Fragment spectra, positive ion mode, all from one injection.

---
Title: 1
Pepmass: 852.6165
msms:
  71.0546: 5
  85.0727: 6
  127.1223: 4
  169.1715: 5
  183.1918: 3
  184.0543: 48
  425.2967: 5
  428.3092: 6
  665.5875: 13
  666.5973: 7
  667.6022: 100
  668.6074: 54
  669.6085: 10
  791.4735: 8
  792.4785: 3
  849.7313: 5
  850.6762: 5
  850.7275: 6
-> Best ion formula, uncertain: C48H87NO9P+. Observed at 511 s.
Assigned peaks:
  665.5875 C45H77O3+ loss of C3H10NO6P
  667.6022 C45H79O3+ loss of C3H8NO6P

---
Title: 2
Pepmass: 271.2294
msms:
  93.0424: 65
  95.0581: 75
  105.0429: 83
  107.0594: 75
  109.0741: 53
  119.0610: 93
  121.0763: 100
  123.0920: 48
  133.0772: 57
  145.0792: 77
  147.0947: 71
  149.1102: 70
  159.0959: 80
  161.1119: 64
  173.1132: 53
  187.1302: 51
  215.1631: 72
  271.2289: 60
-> No formula scored well. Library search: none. Observed at 459 s.

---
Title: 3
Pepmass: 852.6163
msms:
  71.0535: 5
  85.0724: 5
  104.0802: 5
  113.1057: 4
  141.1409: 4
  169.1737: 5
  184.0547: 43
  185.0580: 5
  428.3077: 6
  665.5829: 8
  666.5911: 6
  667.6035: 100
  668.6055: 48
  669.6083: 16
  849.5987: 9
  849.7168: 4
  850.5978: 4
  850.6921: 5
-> Best ion formula, uncertain: C48H87NO9P+. Observed at 473 s.

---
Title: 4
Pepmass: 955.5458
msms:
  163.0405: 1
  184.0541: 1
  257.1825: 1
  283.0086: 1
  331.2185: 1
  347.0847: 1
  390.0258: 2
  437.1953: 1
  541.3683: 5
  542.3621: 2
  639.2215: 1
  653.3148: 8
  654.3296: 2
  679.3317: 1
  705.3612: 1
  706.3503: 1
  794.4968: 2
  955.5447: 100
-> No formula scored well. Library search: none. Observed at 483 s.

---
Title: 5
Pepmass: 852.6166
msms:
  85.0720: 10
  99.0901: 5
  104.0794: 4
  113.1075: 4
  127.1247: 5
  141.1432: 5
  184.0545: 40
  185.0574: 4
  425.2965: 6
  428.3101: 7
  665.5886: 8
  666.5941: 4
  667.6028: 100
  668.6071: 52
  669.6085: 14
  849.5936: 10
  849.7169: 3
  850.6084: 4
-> Best ion formula, uncertain: C48H87NO9P+. Observed at 472 s.

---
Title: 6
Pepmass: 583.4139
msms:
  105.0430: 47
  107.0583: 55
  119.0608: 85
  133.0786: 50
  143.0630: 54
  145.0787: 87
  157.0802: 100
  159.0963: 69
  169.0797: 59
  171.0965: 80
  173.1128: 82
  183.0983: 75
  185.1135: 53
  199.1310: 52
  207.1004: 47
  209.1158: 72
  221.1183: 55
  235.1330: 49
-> Small ions: 119.0608 C7H7N2+. No formula scored well. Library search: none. Observed at 495 s.

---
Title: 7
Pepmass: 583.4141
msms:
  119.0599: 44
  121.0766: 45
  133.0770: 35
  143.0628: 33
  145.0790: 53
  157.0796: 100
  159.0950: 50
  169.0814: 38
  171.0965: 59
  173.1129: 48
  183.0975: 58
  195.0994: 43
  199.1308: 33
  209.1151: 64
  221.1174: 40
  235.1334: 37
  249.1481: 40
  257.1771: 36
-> Small ions: 121.0766 C7H9N2+, 119.0599 C7H7N2+. No formula scored well. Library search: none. Observed at 489 s.

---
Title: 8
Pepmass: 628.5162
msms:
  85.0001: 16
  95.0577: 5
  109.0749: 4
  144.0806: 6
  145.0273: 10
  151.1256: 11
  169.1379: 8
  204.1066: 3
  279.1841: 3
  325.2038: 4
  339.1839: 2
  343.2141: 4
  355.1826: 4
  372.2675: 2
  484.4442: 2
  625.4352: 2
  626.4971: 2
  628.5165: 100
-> Small ions: 144.0806 C10H10N+. No formula scored well. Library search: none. Observed at 487 s.

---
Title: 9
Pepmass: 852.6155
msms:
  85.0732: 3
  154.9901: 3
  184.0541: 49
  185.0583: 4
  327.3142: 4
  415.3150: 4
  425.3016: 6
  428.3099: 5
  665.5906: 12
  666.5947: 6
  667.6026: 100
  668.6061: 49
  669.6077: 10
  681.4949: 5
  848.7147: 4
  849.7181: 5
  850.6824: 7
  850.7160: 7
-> Best ion formula, uncertain: C48H87NO9P+. Observed at 517 s.

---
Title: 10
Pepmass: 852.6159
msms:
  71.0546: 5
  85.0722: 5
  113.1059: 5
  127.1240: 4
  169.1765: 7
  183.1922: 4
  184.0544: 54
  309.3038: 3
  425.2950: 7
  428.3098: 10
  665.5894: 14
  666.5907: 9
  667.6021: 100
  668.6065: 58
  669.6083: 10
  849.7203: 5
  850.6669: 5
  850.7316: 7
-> Best ion formula, uncertain: C48H87NO9P+. Observed at 515 s.

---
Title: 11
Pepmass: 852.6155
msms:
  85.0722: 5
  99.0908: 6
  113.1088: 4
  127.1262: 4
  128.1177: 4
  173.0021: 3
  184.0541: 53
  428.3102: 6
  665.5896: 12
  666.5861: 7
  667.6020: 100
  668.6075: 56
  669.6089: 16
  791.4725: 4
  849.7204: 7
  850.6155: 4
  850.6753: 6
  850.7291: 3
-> Best ion formula, uncertain: C48H87NO9P+. Observed at 513 s.

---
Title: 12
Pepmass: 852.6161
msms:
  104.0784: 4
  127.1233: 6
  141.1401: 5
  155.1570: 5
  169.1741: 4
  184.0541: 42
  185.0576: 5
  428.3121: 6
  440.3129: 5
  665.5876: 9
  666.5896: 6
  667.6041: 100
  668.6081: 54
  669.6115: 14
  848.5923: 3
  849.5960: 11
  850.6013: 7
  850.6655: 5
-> Best ion formula, uncertain: C48H87NO9P+. Observed at 475 s.
Assigned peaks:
  428.3121 C20H47NO6P+
  440.3129 C21H47NO6P+
  665.5876 C45H77O3+ loss of C3H10NO6P
  667.6041 C45H79O3+ loss of C3H8NO6P
  668.6081 C41H83NO3P+ loss of C7H4O6

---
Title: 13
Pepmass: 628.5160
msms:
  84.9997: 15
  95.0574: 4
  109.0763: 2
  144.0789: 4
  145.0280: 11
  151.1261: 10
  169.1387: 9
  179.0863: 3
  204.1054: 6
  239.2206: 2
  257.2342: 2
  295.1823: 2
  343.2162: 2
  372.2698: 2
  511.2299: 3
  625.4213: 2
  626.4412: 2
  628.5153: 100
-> Small ions: 109.0763 C6H9N2+. No formula scored well. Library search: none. Observed at 489 s.

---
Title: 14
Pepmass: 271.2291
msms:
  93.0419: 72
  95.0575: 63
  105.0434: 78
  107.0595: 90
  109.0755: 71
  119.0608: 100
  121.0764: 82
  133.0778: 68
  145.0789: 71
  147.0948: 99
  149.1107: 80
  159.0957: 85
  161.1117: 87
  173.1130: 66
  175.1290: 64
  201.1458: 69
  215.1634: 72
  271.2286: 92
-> No formula scored well. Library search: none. Observed at 458 s.

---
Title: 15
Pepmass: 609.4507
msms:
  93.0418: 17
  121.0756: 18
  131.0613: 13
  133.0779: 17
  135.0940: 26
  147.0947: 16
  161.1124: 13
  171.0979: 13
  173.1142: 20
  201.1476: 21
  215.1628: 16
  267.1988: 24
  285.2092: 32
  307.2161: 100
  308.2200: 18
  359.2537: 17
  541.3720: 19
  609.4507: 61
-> Small ions: 121.0756 C7H9N2+. No formula scored well. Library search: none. Observed at 481 s.

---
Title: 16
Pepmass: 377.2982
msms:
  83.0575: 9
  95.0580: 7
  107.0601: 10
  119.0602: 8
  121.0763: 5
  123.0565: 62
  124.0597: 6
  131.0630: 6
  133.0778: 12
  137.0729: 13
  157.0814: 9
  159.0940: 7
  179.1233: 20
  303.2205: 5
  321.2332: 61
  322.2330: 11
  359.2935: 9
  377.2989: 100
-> Small ions: 121.0763 C7H9N2+, 119.0602 C7H7N2+, 107.0601 C6H7N2+. No formula scored well. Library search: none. Observed at 486 s.

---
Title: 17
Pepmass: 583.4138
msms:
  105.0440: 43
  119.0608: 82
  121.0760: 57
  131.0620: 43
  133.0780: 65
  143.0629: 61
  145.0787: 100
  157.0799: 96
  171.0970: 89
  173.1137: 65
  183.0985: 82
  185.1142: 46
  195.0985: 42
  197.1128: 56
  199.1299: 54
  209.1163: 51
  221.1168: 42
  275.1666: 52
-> Small ions: 121.0760 C7H9N2+, 119.0608 C7H7N2+. No formula scored well. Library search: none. Observed at 507 s.

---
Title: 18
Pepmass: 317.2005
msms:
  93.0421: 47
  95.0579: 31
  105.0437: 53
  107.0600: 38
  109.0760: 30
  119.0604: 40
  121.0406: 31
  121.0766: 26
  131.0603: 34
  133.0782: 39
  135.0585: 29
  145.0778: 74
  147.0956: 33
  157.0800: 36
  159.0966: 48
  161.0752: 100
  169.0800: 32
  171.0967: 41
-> Small ions: 131.0603 C8H7N2+, 119.0604 C7H7N2+, 109.0760 C6H9N2+, 107.0600 C6H7N2+. No formula scored well. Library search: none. Observed at 473 s.

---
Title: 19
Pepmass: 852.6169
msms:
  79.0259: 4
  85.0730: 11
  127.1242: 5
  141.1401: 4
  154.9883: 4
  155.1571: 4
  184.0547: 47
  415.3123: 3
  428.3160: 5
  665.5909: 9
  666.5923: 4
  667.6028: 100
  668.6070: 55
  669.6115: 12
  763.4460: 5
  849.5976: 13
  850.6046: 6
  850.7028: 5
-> Best ion formula, uncertain: C48H87NO9P+. Observed at 470 s.

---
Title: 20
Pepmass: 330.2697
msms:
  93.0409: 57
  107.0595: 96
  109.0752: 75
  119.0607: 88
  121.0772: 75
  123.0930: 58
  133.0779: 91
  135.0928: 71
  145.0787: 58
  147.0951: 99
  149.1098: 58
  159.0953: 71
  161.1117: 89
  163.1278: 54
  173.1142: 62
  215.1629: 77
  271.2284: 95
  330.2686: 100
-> Small ions: 119.0607 C7H7N2+. No formula scored well. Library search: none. Observed at 460 s.

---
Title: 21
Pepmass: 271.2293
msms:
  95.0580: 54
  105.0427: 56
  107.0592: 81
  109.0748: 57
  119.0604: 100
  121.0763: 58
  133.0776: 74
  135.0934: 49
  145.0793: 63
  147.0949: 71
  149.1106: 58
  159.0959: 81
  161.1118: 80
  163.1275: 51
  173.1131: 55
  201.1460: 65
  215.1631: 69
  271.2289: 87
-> No formula scored well. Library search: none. Observed at 456 s.

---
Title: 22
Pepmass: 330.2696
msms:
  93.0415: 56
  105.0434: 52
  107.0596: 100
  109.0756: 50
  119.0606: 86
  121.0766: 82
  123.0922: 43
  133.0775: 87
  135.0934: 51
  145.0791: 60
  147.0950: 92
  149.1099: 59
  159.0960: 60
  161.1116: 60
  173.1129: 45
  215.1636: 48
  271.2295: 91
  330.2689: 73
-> Small ions: 123.0922 C7H11N2+, 121.0766 C7H9N2+, 119.0606 C7H7N2+, 109.0756 C6H9N2+. No formula scored well. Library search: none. Observed at 458 s.

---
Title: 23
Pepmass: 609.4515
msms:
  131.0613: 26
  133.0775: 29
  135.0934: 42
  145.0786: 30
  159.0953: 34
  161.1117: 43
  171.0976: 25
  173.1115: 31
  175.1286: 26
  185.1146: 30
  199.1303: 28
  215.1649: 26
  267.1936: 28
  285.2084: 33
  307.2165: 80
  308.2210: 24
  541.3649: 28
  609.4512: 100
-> No formula scored well. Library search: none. Observed at 479 s.

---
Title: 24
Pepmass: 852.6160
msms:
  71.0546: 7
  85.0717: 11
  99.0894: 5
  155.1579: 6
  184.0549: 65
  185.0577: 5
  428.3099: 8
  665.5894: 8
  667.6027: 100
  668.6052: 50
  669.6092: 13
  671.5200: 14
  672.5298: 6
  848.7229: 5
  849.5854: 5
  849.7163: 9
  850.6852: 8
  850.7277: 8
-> Best ion formula, uncertain: C48H87NO9P+. Observed at 507 s.

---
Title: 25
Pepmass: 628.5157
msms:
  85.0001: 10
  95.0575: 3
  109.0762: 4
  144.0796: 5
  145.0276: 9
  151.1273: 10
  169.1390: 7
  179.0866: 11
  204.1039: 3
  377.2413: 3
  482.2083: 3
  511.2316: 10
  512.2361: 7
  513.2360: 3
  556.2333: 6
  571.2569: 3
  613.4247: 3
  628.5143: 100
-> Small ions: 109.0762 C6H9N2+. No formula scored well. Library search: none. Observed at 491 s.

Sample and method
Source: Sarcophyton glaucum
Instrument: maXis
Run details: setting: marine, 5-30 m depth; extract: dichloromethane-methanol (1:1); material: soft coral, dried; method: C18 reverse phase, ESI positive, maXis
Project: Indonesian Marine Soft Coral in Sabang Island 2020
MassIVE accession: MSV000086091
